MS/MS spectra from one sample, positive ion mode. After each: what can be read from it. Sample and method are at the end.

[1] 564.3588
564.361 100 precursor
547.336 42 C24H51O13+ (loss of NH3)
133.085 20 C6H13O3+
177.113 14 C8H17O4+
548.336 11
89.061 9
221.137 7 C10H21O5+
562.313 5
397.249 3
283.180 3
249.116 3
415.257 3
385.207 3
327.208 3
265.163 3 C12H25O6+
309.154 3 C13H25O8+
175.091 2
371.223 2
Interpretation: [M+NH4]+ of C24H50O13, probably dodecaethylene glycol, OCCOCCOCCOCCOCCOCCOCCOCCOCCOCCOCCOCCO. Likely class: Organooxygen compounds. Retention 172 s.
Ranked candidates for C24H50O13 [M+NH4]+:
  dodecaethylene glycol, OCCOCCOCCOCCOCCOCCOCCOCCOCCOCCOCCOCCO, p=0.88
  other, p=0.12

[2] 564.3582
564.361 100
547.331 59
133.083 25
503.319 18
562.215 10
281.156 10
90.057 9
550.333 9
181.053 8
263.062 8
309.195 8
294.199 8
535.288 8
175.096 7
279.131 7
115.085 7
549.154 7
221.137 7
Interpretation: The ion is C24H54NO13+. This scan alone may not settle the call. Retention 164 s.

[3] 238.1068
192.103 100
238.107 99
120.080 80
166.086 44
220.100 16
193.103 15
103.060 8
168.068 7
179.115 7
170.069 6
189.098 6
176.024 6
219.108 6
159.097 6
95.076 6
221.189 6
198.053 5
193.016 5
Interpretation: The ion is C12H16NO4+. This scan alone may not settle the call. Retention 165 s.

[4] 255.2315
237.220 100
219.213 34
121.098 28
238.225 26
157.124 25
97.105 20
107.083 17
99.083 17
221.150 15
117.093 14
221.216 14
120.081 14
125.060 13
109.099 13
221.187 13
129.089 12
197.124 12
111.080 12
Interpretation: Neutral losses: H2O to 237.220. No confident formula. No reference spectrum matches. Retention 169 s.

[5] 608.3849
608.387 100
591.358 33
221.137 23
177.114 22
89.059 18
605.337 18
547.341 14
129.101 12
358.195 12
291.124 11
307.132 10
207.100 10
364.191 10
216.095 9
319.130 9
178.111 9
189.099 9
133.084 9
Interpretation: Best ion formula, uncertain: C26H58NO14+. Retention 169 s.

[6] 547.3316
547.330 100 precursor
177.111 47 C8H17O4+
133.086 47 C6H13O3+
89.060 22 C4H9O2+
221.140 21
87.045 9 C4H7O2+
353.216 9 C16H33O8+
265.163 8 C12H25O6+
327.204 8
283.171 8
178.117 7
503.302 6 C22H47O12+ (loss of C2H4O)
175.099 5
239.155 5
162.058 4
237.140 4
397.251 4
199.175 4
Interpretation: [M+H]+ of C24H50O13; best candidate, uncertain: dodecaethylene glycol, OCCOCCOCCOCCOCCOCCOCCOCCOCCOCCOCCOCCO. This scan alone may not settle the call. Retention 172 s.
Ranked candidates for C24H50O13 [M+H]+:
  dodecaethylene glycol, OCCOCCOCCOCCOCCOCCOCCOCCOCCOCCOCCOCCO, p=0.56
  OCCOCCOCCOCCOCCOCCCCOCCOCCOCCOCCOCCOO, p=0.10
  COC(COCCOCCOCCOCCOCCOCCOCCOCCOCCOCCO)OC, p=0.04
  other, p=0.30

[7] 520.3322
520.332 100 precursor
503.305 66 C22H47O12+ (loss of NH3)
133.086 21 C6H13O3+
504.314 17
177.110 13
89.061 7
221.136 3
134.090 3
309.190 3
505.309 2
353.213 2
415.254 2
518.293 2
222.142 1
371.233 1
103.038 1
Interpretation: [M+NH4]+ of C22H46O12, probably undecaethylene glycol, OCCOCCOCCOCCOCCOCCOCCOCCOCCOCCOCCO. This scan alone may not settle the call. Retention 167 s.
Ranked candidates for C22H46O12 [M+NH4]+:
  undecaethylene glycol, OCCOCCOCCOCCOCCOCCOCCOCCOCCOCCOCCO, p=0.71
  other, p=0.29

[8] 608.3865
608.384 100 precursor
591.354 53 C26H55O14+ (loss of NH3)
547.330 21 C24H51O13+ (loss of C2H7NO)
133.085 19 C6H13O3+
177.111 13 C8H17O4+
548.349 11
606.337 11
269.159 9 C11H25O7+
157.082 8
289.090 8 C12H17O8+
89.059 8 C4H9O2+
317.176 7 C19H25O4+
119.090 7
179.128 7 C8H19O4+
238.148 7
291.129 7
300.207 7
331.242 7 C25H31+
Interpretation: [M+NH4]+ of C26H54O14: HO-PEG13-OH, OCCOCCOCCOCCOCCOCCOCCOCCOCCOCCOCCOCCOCCO. This scan alone may not settle the call. Retention 171 s.
Ranked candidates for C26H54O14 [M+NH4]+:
  HO-PEG13-OH, OCCOCCOCCOCCOCCOCCOCCOCCOCCOCCOCCOCCOCCO, p=0.92
  other, p=0.08

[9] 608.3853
608.384 100 precursor
591.359 38 C26H55O14+ (loss of NH3)
133.084 16
177.110 9
89.059 8 C4H9O2+
592.357 7 C25H54NO14+ (loss of CH4)
221.138 5 C10H21O5+
179.118 3
219.120 2
305.080 2
119.076 2
593.367 2
606.345 2
192.102 2 C11H14NO2+
131.071 2 C6H11O3+
605.328 2
485.303 2
283.179 2
Interpretation: [M+NH4]+ of C26H54O14: HO-PEG13-OH, OCCOCCOCCOCCOCCOCCOCCOCCOCCOCCOCCOCCOCCO. This scan alone may not settle the call. Retention 176 s.
Ranked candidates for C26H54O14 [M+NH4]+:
  HO-PEG13-OH, OCCOCCOCCOCCOCCOCCOCCOCCOCCOCCOCCOCCOCCO, p=0.93
  other, p=0.07

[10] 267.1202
249.113 100 C14H17O4+ (loss of H2O)
159.078 21
250.111 20
267.123 13 precursor
131.088 12
187.076 10 C12H11O2+ (loss of C2H8O3)
237.109 10
217.199 9
219.092 9
213.166 8
112.118 7
160.082 5
190.063 5
234.087 5
231.115 5
107.082 5
156.075 3
206.087 3
Interpretation: Best ion formula, uncertain: C14H19O5+. This scan alone may not settle the call. Retention 164 s.

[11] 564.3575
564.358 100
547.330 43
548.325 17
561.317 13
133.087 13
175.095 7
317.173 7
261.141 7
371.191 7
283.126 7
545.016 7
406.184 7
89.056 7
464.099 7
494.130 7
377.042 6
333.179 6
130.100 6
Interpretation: The ion is C24H54NO13+. This scan alone may not settle the call. Retention 163 s.

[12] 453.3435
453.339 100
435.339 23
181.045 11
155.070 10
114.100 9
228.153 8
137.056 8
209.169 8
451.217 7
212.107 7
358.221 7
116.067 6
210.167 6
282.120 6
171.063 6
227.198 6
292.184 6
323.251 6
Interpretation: The ion is C24H45N4O4+. This scan alone may not settle the call. Retention 168 s.

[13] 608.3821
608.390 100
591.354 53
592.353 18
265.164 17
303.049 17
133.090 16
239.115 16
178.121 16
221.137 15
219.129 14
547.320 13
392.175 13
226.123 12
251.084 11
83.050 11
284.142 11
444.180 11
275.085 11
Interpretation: Neutral losses: NH3 to 591.354. Fragments with one fitting formula: 83.050 C5H7O+. No confident formula. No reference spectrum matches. Retention 170 s.

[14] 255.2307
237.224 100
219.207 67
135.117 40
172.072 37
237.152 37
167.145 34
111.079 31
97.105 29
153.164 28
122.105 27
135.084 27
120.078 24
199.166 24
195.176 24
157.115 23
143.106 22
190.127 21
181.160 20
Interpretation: Likely formula C16H30O2 ([M+H]+, ion C16H31O2+). Much of the strong signal is not assigned to this ion. Retention 169 s.

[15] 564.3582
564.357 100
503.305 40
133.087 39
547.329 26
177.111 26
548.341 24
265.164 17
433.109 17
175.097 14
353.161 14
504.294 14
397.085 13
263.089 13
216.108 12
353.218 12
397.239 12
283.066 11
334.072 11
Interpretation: The ion is C24H54NO13+. This scan alone may not settle the call. Retention 166 s.

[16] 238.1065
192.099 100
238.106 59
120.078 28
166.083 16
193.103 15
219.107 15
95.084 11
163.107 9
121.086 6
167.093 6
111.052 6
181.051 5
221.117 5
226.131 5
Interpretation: The ion is C12H16NO4+. This scan alone may not settle the call. Retention 164 s.

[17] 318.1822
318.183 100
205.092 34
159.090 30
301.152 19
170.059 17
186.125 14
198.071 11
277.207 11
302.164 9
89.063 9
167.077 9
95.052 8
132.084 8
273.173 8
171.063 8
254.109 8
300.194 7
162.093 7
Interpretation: Best ion formula, uncertain: C17H24N3O3+. This scan alone may not settle the call. Retention 164 s.

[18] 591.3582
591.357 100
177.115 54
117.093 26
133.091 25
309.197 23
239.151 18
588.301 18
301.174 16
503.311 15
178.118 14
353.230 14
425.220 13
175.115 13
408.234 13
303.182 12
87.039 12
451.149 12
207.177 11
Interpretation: Best ion formula, uncertain: C26H55O14+. This scan alone may not settle the call. Much of the strong signal is not assigned to this ion. Retention 172 s.

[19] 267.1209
249.112 100 C14H17O4+ (loss of H2O)
189.089 11
187.073 11
171.078 10
250.116 10
195.123 8
159.081 8 C11H11O+
188.085 8
219.100 7 C13H15O3+ (loss of CH4O2)
164.105 6
186.063 5
121.083 5
172.086 4
204.076 4
113.066 4
165.131 4
218.089 4
97.067 4
Interpretation: Best ion formula, uncertain: C14H19O5+. This scan alone may not settle the call. Retention 171 s.

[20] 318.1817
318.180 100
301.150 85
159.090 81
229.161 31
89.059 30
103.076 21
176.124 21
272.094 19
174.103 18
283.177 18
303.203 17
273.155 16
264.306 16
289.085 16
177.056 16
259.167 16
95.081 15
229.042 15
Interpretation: Best ion formula, uncertain: C17H24N3O3+. This scan alone may not settle the call. Much of the strong signal is not assigned to this ion. Retention 172 s.

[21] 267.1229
249.112 100 C14H17O4+ (loss of H2O)
250.113 12
219.103 5
244.963 5
131.087 4 C10H11+
265.137 4
167.106 4
147.044 3
169.057 3
189.044 3
189.085 3
153.083 3
205.089 3
187.074 3
237.166 3
159.078 3
99.041 3
165.157 3
Interpretation: Best ion formula, uncertain: C14H19O5+. This scan alone may not settle the call. Retention 170 s.

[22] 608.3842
608.383 100 precursor
591.360 25 C26H55O14+ (loss of NH3)
133.086 8 C6H13O3+
177.111 7 C8H17O4+
592.374 6
221.136 3
89.057 3
309.188 2 C14H29O7+
283.166 2
593.371 2
283.111 1
219.121 1 C10H19O5+
191.087 1 C15H11+
327.202 1 C14H31O8+
134.087 1
337.099 1 C9H21O13+
179.126 1
353.225 1
Interpretation: [M+NH4]+ of C26H54O14, probably HO-PEG13-OH, OCCOCCOCCOCCOCCOCCOCCOCCOCCOCCOCCOCCOCCO. Retention 175 s.
Ranked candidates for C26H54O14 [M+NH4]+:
  HO-PEG13-OH, OCCOCCOCCOCCOCCOCCOCCOCCOCCOCCOCCOCCOCCO, p=0.83
  other, p=0.17

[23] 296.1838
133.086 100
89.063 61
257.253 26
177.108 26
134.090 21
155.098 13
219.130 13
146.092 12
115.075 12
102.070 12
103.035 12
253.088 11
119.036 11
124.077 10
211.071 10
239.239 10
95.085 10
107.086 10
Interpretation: Best ion formula, uncertain: C16H26NO4+. This scan alone may not settle the call. Much of the strong signal is not assigned to this ion. Retention 176 s.

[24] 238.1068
192.101 100 C11H14NO2+ (loss of CH2O2)
238.106 67 precursor
120.080 46 C8H10N+
166.084 23
193.103 15
220.095 9 C12H14NO3+ (loss of H2O)
95.085 5 C7H11+
167.087 5
107.089 3
221.098 3
149.126 3
109.064 3
123.120 3
89.065 3
139.079 2
132.960 2
131.050 2
189.089 2
Interpretation: [M+H]+ of C12H15NO4; best candidate, uncertain: N-lactoyl-phenylalanine, CC(O)C(=O)NC(Cc1ccccc1)C(=O)O. Likely class: Carboxylic acids and derivatives. Retention 167 s.
Ranked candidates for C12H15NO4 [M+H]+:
  N-lactoyl-phenylalanine, CC(O)C(=O)NC(Cc1ccccc1)C(=O)O, p=0.60
  3-hydroxypropionyl phenylalanine, O=C(CCO)NC(Cc1ccccc1)C(=O)O, p=0.07
  other, p=0.33

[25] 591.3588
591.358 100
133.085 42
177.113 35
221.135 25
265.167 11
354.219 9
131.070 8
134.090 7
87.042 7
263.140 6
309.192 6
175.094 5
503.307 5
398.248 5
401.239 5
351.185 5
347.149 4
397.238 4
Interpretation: Best ion formula, uncertain: C26H55O14+. This scan alone may not settle the call. Retention 177 s.

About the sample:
Organism or sample type: Homo sapiens
MS platform: maXis
Preparation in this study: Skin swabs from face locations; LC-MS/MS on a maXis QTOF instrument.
Sample: time: day 14, 4 hours after use; material: facial skin swab; treatment: Colgate facial cleanser
Dataset: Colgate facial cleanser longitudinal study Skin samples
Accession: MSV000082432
